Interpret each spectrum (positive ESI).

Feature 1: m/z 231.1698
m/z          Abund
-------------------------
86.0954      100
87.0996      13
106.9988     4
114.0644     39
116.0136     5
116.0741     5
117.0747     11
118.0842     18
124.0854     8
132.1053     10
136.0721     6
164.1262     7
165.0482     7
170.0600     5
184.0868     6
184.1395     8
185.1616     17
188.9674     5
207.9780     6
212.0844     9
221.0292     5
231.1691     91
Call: Ion C11H23N2O3+, likely [M+H]+ of C11H22N2O3; structure open. RT 1.9 min.

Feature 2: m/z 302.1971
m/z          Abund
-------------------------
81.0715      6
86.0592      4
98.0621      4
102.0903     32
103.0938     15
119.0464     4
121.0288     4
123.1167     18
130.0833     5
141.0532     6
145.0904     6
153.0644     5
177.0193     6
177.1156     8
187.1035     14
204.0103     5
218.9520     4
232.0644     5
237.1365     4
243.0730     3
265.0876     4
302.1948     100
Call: Best ion formula, uncertain: C15H28NO5+. This scan alone may not settle the call. RT 1.9 min.

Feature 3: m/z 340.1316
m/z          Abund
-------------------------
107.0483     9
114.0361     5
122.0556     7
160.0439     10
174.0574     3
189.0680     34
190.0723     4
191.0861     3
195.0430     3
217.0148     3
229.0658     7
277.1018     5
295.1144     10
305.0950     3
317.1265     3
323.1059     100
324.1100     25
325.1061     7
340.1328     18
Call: Mass differences fit NH3 to 323.1059. [M+H]+ of C15H21N3O4S; best candidate, uncertain: CC1(C)SC(CNC(=O)C(N)c2ccc(O)cc2)NC1C(=O)O. Estimated probability 0.69. RT 1.9 min.
Candidates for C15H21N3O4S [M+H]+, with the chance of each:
CC1(C)SC(CNC(=O)C(N)c2ccc(O)cc2)NC1C(=O)O, p=0.69
something else, p=0.31

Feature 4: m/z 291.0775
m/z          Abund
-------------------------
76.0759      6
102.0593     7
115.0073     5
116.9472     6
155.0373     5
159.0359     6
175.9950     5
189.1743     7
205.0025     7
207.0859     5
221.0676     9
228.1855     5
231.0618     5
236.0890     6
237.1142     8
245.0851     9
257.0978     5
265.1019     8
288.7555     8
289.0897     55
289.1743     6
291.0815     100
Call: Mass differences fit C5H8O4 to 159.0359. Small ions: 76.0759 C3H10NO+. RT 2.0 min.

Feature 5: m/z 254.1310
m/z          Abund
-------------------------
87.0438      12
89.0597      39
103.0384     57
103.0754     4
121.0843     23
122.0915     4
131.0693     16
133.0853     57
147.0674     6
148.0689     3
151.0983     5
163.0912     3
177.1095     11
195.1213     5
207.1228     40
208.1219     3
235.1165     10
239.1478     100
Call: Unknown. RT 2.0 min.

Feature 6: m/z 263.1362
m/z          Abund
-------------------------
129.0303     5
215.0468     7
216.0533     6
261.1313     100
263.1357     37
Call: Best ion formula, uncertain: C12H20N2NaO3+. Another ion of the same compound would help confirm this. RT 2.0 min.

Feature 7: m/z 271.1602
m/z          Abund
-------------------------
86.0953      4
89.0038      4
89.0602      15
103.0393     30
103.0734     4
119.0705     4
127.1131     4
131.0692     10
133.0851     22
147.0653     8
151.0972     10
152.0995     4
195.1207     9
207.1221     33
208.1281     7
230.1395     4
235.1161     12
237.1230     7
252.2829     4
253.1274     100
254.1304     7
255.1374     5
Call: Not annotated. RT 2.0 min.

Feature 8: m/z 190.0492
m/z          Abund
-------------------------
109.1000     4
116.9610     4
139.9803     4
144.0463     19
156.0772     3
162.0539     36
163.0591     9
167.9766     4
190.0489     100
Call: Mass differences fit CO to 162.0539. The ion is C10H8NO3+. This scan alone may not settle the call. RT 2.1 min.

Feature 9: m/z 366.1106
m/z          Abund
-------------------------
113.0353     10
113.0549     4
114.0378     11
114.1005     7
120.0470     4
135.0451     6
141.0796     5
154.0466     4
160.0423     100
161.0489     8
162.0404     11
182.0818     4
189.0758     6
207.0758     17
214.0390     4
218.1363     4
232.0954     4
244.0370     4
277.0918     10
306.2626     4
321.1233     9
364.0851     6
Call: Best ion formula, uncertain: C16H20N3O5S+. This scan alone may not settle the call. Estimated probability 0.68. RT 2.2 min.
Candidates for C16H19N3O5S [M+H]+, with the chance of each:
amoxicillin diketopiperazine, CC1(C)SC(C2NC(=O)C(c3ccc(O)cc3)NC2=O)NC1C(=O)O, p=0.11
something else, p=0.89

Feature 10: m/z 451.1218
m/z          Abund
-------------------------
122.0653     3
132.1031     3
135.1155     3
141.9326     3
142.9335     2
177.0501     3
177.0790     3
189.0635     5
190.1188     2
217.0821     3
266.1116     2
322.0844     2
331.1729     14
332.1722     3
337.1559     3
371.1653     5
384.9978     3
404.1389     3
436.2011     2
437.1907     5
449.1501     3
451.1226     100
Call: Mass differences fit SO3 to 371.1653. RT 2.2 min.

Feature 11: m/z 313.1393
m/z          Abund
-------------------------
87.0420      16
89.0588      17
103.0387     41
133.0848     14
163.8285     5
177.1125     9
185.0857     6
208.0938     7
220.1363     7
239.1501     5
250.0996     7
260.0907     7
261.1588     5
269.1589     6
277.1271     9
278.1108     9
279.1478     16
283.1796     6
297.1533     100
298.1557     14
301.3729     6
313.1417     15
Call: Best ion formula, uncertain: C14H21N2O6+. Another ion of the same compound would help confirm this. Some main peaks are unassigned, so the spectrum may be mixed. RT 2.2 min.

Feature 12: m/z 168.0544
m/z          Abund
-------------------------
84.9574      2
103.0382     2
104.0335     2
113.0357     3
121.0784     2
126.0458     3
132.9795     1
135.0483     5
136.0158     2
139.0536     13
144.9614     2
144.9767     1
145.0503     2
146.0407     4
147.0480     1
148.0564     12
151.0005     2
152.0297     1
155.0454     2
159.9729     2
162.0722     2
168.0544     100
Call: Unassigned. RT 2.2 min.

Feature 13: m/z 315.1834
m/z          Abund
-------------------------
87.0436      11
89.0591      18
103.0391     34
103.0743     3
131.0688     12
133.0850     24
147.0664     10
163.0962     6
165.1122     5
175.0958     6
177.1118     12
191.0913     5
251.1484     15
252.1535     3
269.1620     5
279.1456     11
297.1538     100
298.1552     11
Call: Probably not a sample metabolite as such: magnesium adduct ion, MgC15H31O3S+. Estimated probability 0.50. RT 2.2 min.

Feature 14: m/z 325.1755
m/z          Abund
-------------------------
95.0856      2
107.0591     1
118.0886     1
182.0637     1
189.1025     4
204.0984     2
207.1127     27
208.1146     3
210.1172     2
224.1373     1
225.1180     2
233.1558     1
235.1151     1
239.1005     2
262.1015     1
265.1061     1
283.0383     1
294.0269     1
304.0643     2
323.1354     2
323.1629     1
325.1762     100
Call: Best ion formula, uncertain: C16H25N2O5+. This scan alone may not settle the call. Estimated probability 0.64. RT 2.3 min.

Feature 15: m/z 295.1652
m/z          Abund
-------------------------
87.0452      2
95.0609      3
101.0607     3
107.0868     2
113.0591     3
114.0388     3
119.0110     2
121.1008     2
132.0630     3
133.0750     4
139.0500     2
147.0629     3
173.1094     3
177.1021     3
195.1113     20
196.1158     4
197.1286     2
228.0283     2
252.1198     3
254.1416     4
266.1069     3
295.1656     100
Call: Best ion formula, uncertain: C15H23N2O4+. RT 2.3 min.

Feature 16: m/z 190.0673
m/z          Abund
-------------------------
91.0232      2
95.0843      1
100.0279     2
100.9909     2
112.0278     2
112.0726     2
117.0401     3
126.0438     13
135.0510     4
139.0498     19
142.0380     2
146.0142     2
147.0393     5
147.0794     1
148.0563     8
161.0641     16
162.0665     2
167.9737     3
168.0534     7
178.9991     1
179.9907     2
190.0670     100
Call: Mass differences fit C2H2O to 148.0563. RT 2.4 min.

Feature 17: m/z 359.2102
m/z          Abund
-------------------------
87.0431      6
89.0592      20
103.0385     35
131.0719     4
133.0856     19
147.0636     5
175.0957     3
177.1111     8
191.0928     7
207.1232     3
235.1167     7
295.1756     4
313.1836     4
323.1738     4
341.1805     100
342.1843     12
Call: Probably not a sample metabolite as such: magnesium adduct ion, MgC17H35O4S+. Estimated probability 0.81. RT 2.5 min.

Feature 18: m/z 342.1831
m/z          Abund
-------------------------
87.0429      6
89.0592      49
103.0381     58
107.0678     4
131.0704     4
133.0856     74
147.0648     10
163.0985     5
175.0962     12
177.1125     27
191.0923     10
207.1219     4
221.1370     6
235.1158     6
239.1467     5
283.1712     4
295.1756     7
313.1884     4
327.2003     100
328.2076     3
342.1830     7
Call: Probably not a sample metabolite as such: magnesium adduct ion, MgC18H28N3S+. Estimated probability 0.64. RT 2.5 min.

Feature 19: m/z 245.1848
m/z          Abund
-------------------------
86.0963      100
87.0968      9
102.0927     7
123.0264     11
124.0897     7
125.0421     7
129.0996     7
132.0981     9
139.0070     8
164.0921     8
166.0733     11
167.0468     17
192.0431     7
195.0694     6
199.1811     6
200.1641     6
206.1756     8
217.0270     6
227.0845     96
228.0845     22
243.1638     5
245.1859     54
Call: [M+H]+ of C12H24N2O3; a weak lead is Leucylleucine, CC(C)CC(N)C(=O)NC(CC(C)C)C(=O)O or something close to it. RT 2.5 min.

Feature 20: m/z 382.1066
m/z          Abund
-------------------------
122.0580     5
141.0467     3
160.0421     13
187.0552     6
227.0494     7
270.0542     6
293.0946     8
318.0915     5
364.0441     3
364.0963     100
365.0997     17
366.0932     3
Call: Mass differences fit H2O to 364.0963. Best ion formula, uncertain: C16H20N3O6S+. Estimated probability 0.57. RT 2.5 min.
Candidates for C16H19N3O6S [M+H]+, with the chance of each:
COc1cc(C(C)=NN=C2NC(=O)C(CC(=O)O)S2)cc(OC)c1OC, p=0.14
something else, p=0.86

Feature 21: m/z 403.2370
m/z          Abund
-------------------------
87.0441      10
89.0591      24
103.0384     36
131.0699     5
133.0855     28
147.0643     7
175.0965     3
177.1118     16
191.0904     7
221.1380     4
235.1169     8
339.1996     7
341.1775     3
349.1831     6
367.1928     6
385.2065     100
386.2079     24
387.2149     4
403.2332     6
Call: Probably not a sample metabolite as such: magnesium adduct ion, MgC14H36N4O6Na+. Estimated probability 0.73. RT 2.6 min.

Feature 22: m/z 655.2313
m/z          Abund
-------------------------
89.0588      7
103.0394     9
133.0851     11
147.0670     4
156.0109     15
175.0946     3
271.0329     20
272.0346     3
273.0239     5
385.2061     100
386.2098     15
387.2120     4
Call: Small ions: 103.0394 C4H7O3+, 89.0588 C4H9O2+. RT 2.6 min.

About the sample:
Organism: Homo sapiens
MS platform: maXis
Study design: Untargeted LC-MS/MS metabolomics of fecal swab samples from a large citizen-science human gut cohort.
Clinical group: unhealthy (not otherwise specified)
Material: feces
Extract: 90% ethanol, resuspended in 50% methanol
Title: AmericanGut3K dataset
Keywords: Fecal
